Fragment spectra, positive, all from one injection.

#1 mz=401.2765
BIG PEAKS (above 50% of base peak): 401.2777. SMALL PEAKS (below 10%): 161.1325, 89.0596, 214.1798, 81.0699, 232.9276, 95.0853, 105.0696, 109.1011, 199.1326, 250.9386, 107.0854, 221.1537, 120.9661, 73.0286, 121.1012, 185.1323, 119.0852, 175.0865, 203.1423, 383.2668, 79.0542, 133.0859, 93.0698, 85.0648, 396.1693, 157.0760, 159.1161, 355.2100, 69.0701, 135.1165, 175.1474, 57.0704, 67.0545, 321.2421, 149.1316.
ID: Ion C22H38N2NaO3+, likely [M+Na]+ of C22H38N2O3; structure open. This ion alone may not settle the call. Confidence 0.80. RT 5.0 min.
Peaks:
m/z 57.0704 C4H9+
m/z 67.0545 C5H7+
m/z 69.0701 C5H9+
m/z 73.0286 C3H5O2+
m/z 79.0542 C6H7+
m/z 81.0699 C6H9+
m/z 85.0648 C5H9O+
m/z 93.0698 C7H9+
m/z 95.0853 C7H11+
m/z 105.0696 C8H9+
m/z 107.0854 C8H11+
m/z 109.1011 C8H13+
m/z 119.0852 C9H11+
m/z 121.1012 C9H13+
m/z 135.1165 C10H15+
m/z 149.1316 C11H17+
m/z 157.0760 C10H9N2+
m/z 159.1161 C12H15+
m/z 161.1325 C12H17+
m/z 175.0865 C10H11N2O+
m/z 175.1474 C13H19+
m/z 185.1323 C14H17+
m/z 199.1326 C11H19O3+
m/z 203.1423 C14H19O+
m/z 214.1798 C12H24NO2+
m/z 221.1537 C14H21O2+
m/z 321.2421 C20H33O3+ (loss of C2H5N2Na)
m/z 383.2668 C22H36N2NaO2+ (loss of H2O)
m/z 401.2777 C22H38N2NaO3+ precursor

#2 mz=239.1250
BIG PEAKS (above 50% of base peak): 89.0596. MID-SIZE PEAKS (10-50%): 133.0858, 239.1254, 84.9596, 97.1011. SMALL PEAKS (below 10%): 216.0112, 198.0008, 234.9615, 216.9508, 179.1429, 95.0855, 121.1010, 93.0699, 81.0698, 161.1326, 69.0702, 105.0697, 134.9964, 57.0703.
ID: Ion formula probably C11H20NaO4+. Confidence 0.68. RT 4.9 min.
Peaks:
m/z 57.0703 C4H9+
m/z 69.0702 C5H9+
m/z 81.0698 C6H9+
m/z 89.0596 C4H9O2+
m/z 93.0699 C7H9+
m/z 95.0855 C7H11+
m/z 97.1011 C7H13+
m/z 105.0697 C8H9+
m/z 121.1010 C9H13+
m/z 239.1254 C11H20NaO4+ precursor

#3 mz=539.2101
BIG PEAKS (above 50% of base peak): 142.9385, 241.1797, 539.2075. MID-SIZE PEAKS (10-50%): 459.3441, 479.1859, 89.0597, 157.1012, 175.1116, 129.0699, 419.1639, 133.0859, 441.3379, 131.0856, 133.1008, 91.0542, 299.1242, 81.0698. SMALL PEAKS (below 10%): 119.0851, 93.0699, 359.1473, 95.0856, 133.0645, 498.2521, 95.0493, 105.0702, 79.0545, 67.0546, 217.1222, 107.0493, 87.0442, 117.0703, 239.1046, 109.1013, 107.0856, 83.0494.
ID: Fragments with one fitting formula: 157.1012 C12H13+, 131.0856 C10H11+, 129.0699 C10H9+, 119.0851 C9H11+, 117.0703 C9H9+, 109.1013 C8H13+, 107.0856 C8H11+, 107.0493 C7H7O+, 105.0702 C8H9+, 95.0856 C7H11+, 95.0493 C6H7O+, 93.0699 C7H9+, 91.0542 C7H7+, 89.0597 C4H9O2+, 87.0442 C4H7O2+, 83.0494 C5H7O+, 81.0698 C6H9+, 79.0545 C6H7+, 67.0546 C5H7+. Formula: undetermined. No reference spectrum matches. RT 5.0 min.

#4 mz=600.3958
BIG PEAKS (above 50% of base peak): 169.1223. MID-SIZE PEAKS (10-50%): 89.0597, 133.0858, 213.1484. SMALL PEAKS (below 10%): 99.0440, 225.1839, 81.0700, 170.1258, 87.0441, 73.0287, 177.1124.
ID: Ion C28H58NO12+, likely [M+NH4]+ of C28H54O12; structure open. Confidence 0.90. RT 4.9 min.
Peaks:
m/z 73.0287 C3H5O2+
m/z 81.0700 C6H9+
m/z 87.0441 C4H7O2+
m/z 89.0597 C4H9O2+
m/z 99.0440 C5H7O2+
m/z 169.1223 C10H17O2+
m/z 177.1124 C8H17O4+
m/z 213.1484 C12H21O3+
m/z 225.1839 C14H25O2+

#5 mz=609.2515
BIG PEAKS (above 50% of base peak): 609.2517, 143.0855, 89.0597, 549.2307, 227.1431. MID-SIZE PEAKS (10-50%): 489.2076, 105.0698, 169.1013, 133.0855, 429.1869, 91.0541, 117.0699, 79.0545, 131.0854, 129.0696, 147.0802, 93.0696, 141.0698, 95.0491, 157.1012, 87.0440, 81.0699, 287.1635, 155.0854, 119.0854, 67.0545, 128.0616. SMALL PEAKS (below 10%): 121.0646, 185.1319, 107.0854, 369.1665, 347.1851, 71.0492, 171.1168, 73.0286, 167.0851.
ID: Ion C28H42NaO13+, likely [M+Na]+ of C28H42O13; structure open. Confidence 0.80. RT 5.0 min.
Peaks:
m/z 67.0545 C5H7+
m/z 71.0492 C4H7O+
m/z 73.0286 C3H5O2+
m/z 79.0545 C6H7+
m/z 81.0699 C6H9+
m/z 87.0440 C4H7O2+
m/z 89.0597 C4H9O2+
m/z 91.0541 C7H7+
m/z 93.0696 C7H9+
m/z 95.0491 C6H7O+
m/z 105.0698 C8H9+
m/z 107.0854 C8H11+
m/z 117.0699 C9H9+
m/z 119.0854 C9H11+
m/z 121.0646 C8H9O+
m/z 128.0616 C10H8+•
m/z 129.0696 C10H9+
m/z 131.0854 C10H11+
m/z 141.0698 C11H9+
m/z 143.0855 C11H11+
m/z 147.0802 C10H11O+
m/z 155.0854 C12H11+
m/z 157.1012 C12H13+
m/z 167.0851 C13H11+
m/z 169.1013 C13H13+
m/z 171.1168 C13H15+
m/z 185.1319 C14H17+
m/z 227.1431 C16H19O+
m/z 287.1635 C18H23O3+
m/z 347.1851 C20H27O5+
m/z 369.1665 C20H26NaO5+
m/z 429.1869 C22H30NaO7+
m/z 489.2076 C24H34NaO9+
m/z 549.2307 C26H38NaO11+ (loss of C2H4O2)
m/z 609.2517 C28H42NaO13+ precursor

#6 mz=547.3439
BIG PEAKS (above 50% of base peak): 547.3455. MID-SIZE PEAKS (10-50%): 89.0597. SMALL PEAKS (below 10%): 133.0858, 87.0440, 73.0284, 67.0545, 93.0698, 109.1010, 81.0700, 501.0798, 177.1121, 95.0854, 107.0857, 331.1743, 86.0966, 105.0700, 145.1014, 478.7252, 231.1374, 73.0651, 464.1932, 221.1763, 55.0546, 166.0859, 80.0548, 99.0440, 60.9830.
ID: Ion C26H52NaO10+, likely [M+Na]+ of C26H52O10; structure open. This ion alone may not settle the call. Confidence 0.73. RT 4.9 min.
Peaks:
m/z 55.0546 C4H7+
m/z 67.0545 C5H7+
m/z 73.0284 C3H5O2+
m/z 73.0651 C4H9O+
m/z 81.0700 C6H9+
m/z 87.0440 C4H7O2+
m/z 89.0597 C4H9O2+
m/z 93.0698 C7H9+
m/z 95.0854 C7H11+
m/z 99.0440 C5H7O2+
m/z 105.0700 C8H9+
m/z 107.0857 C8H11+
m/z 109.1010 C8H13+
m/z 145.1014 C11H13+
m/z 177.1121 C8H17O4+
m/z 231.1374 C15H19O2+
m/z 547.3455 C26H52NaO10+ precursor

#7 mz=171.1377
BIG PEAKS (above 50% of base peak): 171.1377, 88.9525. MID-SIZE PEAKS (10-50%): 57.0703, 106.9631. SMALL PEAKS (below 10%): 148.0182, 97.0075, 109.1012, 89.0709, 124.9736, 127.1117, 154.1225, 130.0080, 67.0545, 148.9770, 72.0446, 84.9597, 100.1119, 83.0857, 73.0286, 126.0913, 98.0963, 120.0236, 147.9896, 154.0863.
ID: Composition C10H19O2+; not identified further. RT 4.9 min.

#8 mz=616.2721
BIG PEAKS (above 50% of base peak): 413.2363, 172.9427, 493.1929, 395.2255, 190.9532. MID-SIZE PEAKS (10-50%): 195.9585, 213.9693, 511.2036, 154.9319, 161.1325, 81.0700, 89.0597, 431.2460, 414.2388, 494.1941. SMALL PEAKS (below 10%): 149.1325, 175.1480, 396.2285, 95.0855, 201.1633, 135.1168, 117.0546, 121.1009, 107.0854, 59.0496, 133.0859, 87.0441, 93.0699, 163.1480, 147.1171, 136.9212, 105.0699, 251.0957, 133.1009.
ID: Fragments with one fitting formula: 163.1480 C12H19+, 161.1325 C12H17+, 149.1325 C11H17+, 147.1171 C11H15+, 135.1168 C10H15+, 121.1009 C9H13+, 117.0546 C5H9O3+, 107.0854 C8H11+, 95.0855 C7H11+, 93.0699 C7H9+, 89.0597 C4H9O2+, 87.0441 C4H7O2+, 81.0700 C6H9+, 59.0496 C3H7O+. Formula: undetermined. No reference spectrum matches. RT 5.0 min.

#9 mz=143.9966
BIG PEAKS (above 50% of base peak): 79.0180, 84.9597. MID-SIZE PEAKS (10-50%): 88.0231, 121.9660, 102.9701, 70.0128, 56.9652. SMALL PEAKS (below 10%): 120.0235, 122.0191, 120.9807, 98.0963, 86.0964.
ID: Fragments with one fitting formula: 79.0180 C5H3O+. Formula: undetermined. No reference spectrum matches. RT 5.0 min.

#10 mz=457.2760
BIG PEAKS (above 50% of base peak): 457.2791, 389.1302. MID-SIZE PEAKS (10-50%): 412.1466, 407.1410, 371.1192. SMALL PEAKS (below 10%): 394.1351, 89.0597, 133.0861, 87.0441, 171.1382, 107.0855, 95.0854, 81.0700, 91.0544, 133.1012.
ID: Fragments with one fitting formula: 171.1382 C10H19O2+, 89.0597 C4H9O2+, 87.0441 C4H7O2+. Formula: undetermined. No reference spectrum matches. RT 4.9 min.

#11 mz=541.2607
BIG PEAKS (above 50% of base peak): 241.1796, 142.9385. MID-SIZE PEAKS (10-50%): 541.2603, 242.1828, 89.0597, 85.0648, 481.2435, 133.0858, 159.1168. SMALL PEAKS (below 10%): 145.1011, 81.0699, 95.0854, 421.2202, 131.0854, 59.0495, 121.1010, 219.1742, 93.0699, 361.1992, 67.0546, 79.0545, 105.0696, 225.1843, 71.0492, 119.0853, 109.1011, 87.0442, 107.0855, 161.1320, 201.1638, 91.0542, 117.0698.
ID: Fragments with one fitting formula: 159.1168 C12H15+, 145.1011 C11H13+, 131.0854 C10H11+, 121.1010 C9H13+, 119.0853 C9H11+, 109.1011 C8H13+, 105.0696 C8H9+, 95.0854 C7H11+, 93.0699 C7H9+, 89.0597 C4H9O2+, 87.0442 C4H7O2+, 85.0648 C5H9O+, 81.0699 C6H9+, 79.0545 C6H7+, 71.0492 C4H7O+, 67.0546 C5H7+, 59.0495 C3H7O+. Formula: undetermined. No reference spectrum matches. RT 5.0 min.

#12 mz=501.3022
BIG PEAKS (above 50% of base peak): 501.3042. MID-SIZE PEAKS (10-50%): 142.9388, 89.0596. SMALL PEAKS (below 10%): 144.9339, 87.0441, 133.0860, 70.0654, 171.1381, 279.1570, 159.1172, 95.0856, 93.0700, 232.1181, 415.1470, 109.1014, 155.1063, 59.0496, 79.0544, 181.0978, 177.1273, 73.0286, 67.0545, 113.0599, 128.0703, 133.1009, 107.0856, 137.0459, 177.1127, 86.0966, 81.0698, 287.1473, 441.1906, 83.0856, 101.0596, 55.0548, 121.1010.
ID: Fragments with one fitting formula: 171.1381 C10H19O2+, 159.1172 C12H15+, 155.1063 C9H15O2+, 137.0459 C5H5N4O+, 128.0703 C6H10NO2+, 121.1010 C9H13+, 113.0599 C6H9O2+, 109.1014 C8H13+, 107.0856 C8H11+, 101.0596 C5H9O2+, 95.0856 C7H11+, 93.0700 C7H9+, 89.0596 C4H9O2+, 87.0441 C4H7O2+, 86.0966 C5H12N+, 83.0856 C6H11+, 81.0698 C6H9+, 79.0544 C6H7+, 73.0286 C3H5O2+, 70.0654 C4H8N+, 67.0545 C5H7+, 59.0496 C3H7O+. Formula: undetermined. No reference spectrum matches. RT 5.0 min.

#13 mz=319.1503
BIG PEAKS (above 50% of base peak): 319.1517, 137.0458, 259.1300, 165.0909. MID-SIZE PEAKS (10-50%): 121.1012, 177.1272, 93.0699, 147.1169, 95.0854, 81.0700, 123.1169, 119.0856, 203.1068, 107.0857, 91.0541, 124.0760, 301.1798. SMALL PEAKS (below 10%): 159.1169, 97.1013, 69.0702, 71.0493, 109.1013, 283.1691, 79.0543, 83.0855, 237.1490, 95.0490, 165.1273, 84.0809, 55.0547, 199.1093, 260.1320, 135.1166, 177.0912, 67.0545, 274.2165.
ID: Ion C16H24NaO5+, likely [M+Na]+ of C16H24O5; structure open. Confidence 0.88. RT 4.9 min.
Peaks:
m/z 55.0547 C4H7+
m/z 67.0545 C5H7+
m/z 69.0702 C5H9+
m/z 71.0493 C4H7O+
m/z 79.0543 C6H7+
m/z 81.0700 C6H9+
m/z 83.0855 C6H11+
m/z 91.0541 C7H7+
m/z 93.0699 C7H9+
m/z 95.0490 C6H7O+
m/z 95.0854 C7H11+
m/z 97.1013 C7H13+
m/z 107.0857 C8H11+
m/z 109.1013 C8H13+
m/z 119.0856 C9H11+
m/z 121.1012 C9H13+
m/z 123.1169 C9H15+
m/z 135.1166 C10H15+
m/z 147.1169 C11H15+
m/z 159.1169 C12H15+
m/z 165.0909 C10H13O2+
m/z 165.1273 C11H17O+
m/z 177.0912 C11H13O2+
m/z 177.1272 C12H17O+
m/z 199.1093 C12H16NaO+
m/z 203.1068 C13H15O2+
m/z 237.1490 C14H21O3+ (loss of C2H3NaO2)
m/z 259.1300 C14H20NaO3+ (loss of C2H4O2)
m/z 319.1517 C16H24NaO5+ precursor

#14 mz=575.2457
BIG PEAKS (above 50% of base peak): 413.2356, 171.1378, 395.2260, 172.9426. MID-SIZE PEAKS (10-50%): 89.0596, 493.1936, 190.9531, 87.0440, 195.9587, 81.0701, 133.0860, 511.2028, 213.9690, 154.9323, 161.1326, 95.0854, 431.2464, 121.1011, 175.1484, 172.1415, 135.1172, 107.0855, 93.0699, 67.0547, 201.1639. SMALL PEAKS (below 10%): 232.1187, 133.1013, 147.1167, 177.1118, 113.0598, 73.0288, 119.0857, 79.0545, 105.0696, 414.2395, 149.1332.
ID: Fragments with one fitting formula: 171.1378 C10H19O2+, 161.1326 C12H17+, 147.1167 C11H15+, 135.1172 C10H15+, 121.1011 C9H13+, 119.0857 C9H11+, 113.0598 C6H9O2+, 107.0855 C8H11+, 95.0854 C7H11+, 93.0699 C7H9+, 89.0596 C4H9O2+, 87.0440 C4H7O2+, 81.0701 C6H9+, 79.0545 C6H7+, 73.0288 C3H5O2+, 67.0547 C5H7+. Formula: undetermined. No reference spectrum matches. RT 5.0 min.

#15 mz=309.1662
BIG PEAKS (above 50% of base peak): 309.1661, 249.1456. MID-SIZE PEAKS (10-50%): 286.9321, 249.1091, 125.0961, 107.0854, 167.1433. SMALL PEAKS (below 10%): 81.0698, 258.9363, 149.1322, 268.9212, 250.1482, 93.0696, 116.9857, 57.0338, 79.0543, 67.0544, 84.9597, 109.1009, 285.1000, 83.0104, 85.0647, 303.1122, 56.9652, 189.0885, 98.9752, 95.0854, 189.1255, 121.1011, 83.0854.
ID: Ion formula probably C15H26NaO5+. This scan alone may not settle the call. Confidence 0.61. RT 4.9 min.
Peaks:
m/z 57.0338 C3H5O+
m/z 67.0544 C5H7+
m/z 79.0543 C6H7+
m/z 81.0698 C6H9+
m/z 83.0104 C2H4NaO2+
m/z 83.0854 C6H11+
m/z 85.0647 C5H9O+
m/z 93.0696 C7H9+
m/z 95.0854 C7H11+
m/z 107.0854 C8H11+
m/z 109.1009 C8H13+
m/z 121.1011 C9H13+
m/z 125.0961 C8H13O+
m/z 149.1322 C11H17+
m/z 167.1433 C11H19O+
m/z 189.0885 C10H14NaO2+
m/z 189.1255 C11H18NaO+
m/z 249.1091 C12H18NaO4+ (loss of C3H8O)
m/z 249.1456 C13H22NaO3+ (loss of C2H4O2)
m/z 309.1661 C15H26NaO5+ precursor

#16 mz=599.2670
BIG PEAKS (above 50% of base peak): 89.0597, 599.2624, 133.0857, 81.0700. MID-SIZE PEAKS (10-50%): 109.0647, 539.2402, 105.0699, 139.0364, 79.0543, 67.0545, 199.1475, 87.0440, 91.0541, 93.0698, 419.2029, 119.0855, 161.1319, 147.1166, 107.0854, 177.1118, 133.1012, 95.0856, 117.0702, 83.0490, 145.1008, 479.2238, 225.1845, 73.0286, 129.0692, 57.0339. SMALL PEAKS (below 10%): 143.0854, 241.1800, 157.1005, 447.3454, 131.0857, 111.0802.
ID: Precursor loses C6H12O6 to 419.2029. Fragments with one fitting formula: 161.1319 C12H17+, 147.1166 C11H15+, 145.1008 C11H13+, 143.0854 C11H11+, 131.0857 C10H11+, 119.0855 C9H11+, 117.0702 C9H9+, 111.0802 C7H11O+, 109.0647 C7H9O+, 107.0854 C8H11+, 105.0699 C8H9+, 95.0856 C7H11+, 93.0698 C7H9+, 91.0541 C7H7+, 89.0597 C4H9O2+, 87.0440 C4H7O2+, 83.0490 C5H7O+, 81.0700 C6H9+, 79.0543 C6H7+, 73.0286 C3H5O2+, 67.0545 C5H7+, 57.0339 C3H5O+. Ranked ion formulas (unconfirmed): C27H44NaO13+, score 0.44. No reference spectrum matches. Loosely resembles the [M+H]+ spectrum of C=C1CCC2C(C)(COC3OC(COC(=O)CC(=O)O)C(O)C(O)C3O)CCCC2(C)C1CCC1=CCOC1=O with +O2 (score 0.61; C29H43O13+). RT 5.0 min.

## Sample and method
Sample origin: Homo sapiens
Acquired on: Q Exactive
Study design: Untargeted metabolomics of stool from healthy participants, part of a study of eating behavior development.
This injection: extract: ethanol-water (9:1); material: stool; method: C18 RP-UHPLC, Q Exactive, positive mode; clinical group: healthy
Dataset: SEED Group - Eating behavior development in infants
